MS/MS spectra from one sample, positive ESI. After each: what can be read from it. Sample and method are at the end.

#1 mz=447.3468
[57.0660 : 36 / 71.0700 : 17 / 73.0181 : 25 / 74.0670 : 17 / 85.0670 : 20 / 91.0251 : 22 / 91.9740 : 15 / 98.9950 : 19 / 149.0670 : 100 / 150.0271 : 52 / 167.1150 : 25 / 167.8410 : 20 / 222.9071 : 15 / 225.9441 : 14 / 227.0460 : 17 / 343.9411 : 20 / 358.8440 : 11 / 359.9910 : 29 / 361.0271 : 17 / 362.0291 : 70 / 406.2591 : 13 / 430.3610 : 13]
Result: Best ion formula, uncertain: C28H47O4+. Much of the strong signal is not assigned to this ion. Retention time: 33.2 min.

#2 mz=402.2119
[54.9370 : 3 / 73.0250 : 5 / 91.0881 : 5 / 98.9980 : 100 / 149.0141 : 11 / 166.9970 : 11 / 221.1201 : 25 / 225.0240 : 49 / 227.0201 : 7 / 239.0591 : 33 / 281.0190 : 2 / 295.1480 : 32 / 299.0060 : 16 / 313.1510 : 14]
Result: Likely siloxane background ion. A better scan would help confirm this. (p = 0.93). Retention time: 33.2 min.

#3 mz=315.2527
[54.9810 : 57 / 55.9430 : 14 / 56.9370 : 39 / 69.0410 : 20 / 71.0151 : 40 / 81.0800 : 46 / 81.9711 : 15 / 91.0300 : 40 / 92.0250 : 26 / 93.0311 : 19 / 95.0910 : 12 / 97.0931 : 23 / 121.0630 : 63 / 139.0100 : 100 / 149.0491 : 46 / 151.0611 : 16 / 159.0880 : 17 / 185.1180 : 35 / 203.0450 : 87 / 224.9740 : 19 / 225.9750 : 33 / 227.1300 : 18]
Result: Composition C18H35O4+; not identified further. A better scan would help confirm this. Much of the strong signal is not assigned to this ion. Retention time: 33.2 min.

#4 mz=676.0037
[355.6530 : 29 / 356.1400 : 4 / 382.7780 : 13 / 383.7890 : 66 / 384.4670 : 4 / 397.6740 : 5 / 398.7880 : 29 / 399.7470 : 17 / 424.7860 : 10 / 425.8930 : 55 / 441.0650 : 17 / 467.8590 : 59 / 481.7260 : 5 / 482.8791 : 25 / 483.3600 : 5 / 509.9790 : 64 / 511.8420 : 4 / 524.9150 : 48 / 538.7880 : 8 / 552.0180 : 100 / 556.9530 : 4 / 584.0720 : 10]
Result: Likely inorganic or metal-containing ion. (p = 0.65). Retention time: 33.2 min.

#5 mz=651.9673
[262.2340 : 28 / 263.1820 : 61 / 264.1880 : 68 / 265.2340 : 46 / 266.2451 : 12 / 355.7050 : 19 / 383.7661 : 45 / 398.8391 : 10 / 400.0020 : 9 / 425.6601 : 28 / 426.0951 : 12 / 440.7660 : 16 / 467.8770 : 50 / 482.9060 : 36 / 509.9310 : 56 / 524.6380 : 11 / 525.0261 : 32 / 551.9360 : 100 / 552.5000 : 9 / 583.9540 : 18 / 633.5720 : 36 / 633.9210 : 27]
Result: Likely inorganic or metal-containing ion. (p = 0.65). Retention time: 33.2 min.

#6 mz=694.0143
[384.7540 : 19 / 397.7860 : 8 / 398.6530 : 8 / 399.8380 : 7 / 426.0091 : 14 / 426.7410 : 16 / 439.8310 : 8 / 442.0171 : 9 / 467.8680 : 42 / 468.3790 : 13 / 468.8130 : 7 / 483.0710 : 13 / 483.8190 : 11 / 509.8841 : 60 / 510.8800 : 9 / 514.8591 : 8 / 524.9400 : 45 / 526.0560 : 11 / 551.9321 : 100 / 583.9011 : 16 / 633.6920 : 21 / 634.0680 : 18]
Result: Likely inorganic or metal-containing ion. (p = 0.65). Retention time: 33.2 min.

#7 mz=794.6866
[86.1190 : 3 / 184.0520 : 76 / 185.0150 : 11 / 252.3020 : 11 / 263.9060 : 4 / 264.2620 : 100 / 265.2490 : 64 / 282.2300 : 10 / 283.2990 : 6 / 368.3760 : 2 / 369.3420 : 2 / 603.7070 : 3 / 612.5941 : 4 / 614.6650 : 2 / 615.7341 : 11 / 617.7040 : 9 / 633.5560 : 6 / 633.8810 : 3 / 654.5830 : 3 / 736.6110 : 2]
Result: Best ion formula, uncertain: C48H92NO7+. Much of the strong signal is not assigned to this ion. Retention time: 33.3 min.

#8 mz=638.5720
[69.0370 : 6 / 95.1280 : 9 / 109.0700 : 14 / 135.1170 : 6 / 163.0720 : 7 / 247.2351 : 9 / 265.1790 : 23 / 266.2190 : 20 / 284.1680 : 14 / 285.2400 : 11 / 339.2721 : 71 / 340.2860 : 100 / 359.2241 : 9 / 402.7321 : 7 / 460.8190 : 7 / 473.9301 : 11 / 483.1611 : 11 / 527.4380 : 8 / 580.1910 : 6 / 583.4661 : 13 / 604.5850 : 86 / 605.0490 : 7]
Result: Best ion formula, uncertain: C39H76NO5+. Much of the strong signal is not assigned to this ion. Retention time: 33.3 min.

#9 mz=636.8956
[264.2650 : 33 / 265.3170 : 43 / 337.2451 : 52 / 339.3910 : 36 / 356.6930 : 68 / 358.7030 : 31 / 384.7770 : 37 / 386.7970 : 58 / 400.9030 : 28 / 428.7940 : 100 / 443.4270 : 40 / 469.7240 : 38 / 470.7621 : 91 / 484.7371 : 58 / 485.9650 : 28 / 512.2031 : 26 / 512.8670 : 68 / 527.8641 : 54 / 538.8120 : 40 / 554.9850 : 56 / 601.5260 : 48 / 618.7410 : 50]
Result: Likely inorganic or metal-containing ion. (p = 0.65). Retention time: 33.3 min.

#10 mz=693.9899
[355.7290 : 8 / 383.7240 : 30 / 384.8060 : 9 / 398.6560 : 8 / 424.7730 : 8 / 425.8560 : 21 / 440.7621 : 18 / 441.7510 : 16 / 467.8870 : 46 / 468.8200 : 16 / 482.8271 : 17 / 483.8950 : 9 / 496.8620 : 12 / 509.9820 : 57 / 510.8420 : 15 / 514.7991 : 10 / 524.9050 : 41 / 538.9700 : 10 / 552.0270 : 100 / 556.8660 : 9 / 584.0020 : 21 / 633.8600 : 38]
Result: Likely inorganic or metal-containing ion. (p = 0.65). Retention time: 33.3 min.

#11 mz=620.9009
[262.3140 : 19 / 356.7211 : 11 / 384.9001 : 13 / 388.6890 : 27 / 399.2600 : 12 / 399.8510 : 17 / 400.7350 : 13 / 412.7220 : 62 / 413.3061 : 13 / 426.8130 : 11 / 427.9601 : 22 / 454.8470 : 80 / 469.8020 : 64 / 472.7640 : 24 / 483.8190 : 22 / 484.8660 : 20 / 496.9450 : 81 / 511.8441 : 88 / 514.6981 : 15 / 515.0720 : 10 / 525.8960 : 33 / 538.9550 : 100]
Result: Likely inorganic or metal-containing ion. (p = 0.65). Retention time: 33.3 min.

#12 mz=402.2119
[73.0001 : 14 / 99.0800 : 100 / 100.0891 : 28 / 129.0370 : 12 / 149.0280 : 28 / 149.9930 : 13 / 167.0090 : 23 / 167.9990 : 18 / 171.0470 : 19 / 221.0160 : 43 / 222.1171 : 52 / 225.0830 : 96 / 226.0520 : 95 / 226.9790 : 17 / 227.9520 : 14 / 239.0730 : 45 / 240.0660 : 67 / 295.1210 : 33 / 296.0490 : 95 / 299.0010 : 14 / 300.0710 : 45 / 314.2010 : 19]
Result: Likely siloxane background ion. A better scan would help confirm this. (p = 0.93). Retention time: 33.3 min.

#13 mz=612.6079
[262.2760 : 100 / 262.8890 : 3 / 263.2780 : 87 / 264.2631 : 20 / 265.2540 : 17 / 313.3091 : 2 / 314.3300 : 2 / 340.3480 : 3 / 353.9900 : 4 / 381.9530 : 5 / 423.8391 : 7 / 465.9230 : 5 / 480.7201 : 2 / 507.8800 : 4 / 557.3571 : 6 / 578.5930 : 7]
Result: Best ion formula, uncertain: C42H78NO+. Another ion of the same compound would help confirm this. Much of the strong signal is not assigned to this ion. Retention time: 33.3 min.

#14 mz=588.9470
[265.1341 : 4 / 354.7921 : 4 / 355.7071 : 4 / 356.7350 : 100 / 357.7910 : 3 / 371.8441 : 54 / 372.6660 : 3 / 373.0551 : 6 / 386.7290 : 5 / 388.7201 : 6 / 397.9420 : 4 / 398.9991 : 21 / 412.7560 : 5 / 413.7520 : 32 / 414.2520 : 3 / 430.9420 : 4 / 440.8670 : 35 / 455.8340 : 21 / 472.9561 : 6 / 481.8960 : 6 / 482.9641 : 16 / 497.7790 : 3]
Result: Likely inorganic or metal-containing ion. (p = 0.65). Retention time: 33.3 min.

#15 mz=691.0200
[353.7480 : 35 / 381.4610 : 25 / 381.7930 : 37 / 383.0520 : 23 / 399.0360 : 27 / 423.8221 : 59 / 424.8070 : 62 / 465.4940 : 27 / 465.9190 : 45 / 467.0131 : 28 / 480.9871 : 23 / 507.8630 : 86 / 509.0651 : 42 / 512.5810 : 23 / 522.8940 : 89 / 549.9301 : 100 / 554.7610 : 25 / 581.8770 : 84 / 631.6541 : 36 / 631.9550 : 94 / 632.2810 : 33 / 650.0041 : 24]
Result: Likely inorganic or metal-containing ion. (p = 0.65). Retention time: 33.3 min.

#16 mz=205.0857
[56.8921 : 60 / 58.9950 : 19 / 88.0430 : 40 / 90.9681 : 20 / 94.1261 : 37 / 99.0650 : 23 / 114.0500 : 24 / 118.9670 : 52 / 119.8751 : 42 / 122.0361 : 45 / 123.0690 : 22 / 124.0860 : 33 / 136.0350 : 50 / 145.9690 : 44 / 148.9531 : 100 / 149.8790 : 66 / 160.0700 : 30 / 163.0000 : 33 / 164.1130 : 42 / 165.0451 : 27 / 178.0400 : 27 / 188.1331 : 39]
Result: No confident match or formula. Retention time: 33.3 min.

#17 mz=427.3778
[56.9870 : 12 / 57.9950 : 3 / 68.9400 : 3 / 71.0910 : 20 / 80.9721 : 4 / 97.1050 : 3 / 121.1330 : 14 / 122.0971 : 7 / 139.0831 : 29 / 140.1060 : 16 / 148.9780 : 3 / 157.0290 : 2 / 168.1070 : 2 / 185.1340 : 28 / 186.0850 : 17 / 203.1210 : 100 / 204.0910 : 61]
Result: Composition C26H51O4+; not identified further. A better scan would help confirm this. Much of the strong signal is not assigned to this ion. Retention time: 33.3 min.

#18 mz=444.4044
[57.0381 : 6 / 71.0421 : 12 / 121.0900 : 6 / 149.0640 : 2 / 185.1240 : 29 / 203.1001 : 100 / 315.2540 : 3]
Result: Composition C26H54NO4+; not identified further. A better scan would help confirm this. Much of the strong signal is not assigned to this ion. Retention time: 33.3 min.

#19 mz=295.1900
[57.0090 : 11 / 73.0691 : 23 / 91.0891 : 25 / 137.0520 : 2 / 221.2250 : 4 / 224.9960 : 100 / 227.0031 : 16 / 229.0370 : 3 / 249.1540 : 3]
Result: Likely siloxane background ion. A better scan would help confirm this. (p = 0.93). Retention time: 33.3 min.

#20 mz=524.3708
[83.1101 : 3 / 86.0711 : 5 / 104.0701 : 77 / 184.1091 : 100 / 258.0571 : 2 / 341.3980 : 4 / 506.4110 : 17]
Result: Composition C26H55NO7P+; not identified further. A better scan would help confirm this. (p = 0.94). Retention time: 33.3 min.

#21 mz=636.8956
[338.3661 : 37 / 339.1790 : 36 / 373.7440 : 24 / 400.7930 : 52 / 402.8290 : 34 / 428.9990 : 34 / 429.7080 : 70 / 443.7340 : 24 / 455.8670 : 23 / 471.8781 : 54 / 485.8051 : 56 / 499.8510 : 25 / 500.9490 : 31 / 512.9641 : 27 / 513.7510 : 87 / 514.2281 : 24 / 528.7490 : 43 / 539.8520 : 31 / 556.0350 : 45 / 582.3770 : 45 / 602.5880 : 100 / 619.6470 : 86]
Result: Likely inorganic or metal-containing ion. (p = 0.65). Retention time: 33.3 min.

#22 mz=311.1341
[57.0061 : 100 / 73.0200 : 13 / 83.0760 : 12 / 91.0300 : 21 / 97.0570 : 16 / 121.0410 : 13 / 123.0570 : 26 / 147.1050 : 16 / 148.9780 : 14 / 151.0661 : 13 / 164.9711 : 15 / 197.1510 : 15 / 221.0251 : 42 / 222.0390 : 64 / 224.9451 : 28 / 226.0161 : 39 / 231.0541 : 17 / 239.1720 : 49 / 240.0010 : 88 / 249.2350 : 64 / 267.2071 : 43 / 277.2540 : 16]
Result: Likely siloxane background ion. A better scan would help confirm this. (p = 0.93). Retention time: 33.3 min.

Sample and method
Organism or sample type: Homo sapiens
Instrument: Orbitrap Eclipse
Method: MS/MS in quadrupole linear ion trap
Material: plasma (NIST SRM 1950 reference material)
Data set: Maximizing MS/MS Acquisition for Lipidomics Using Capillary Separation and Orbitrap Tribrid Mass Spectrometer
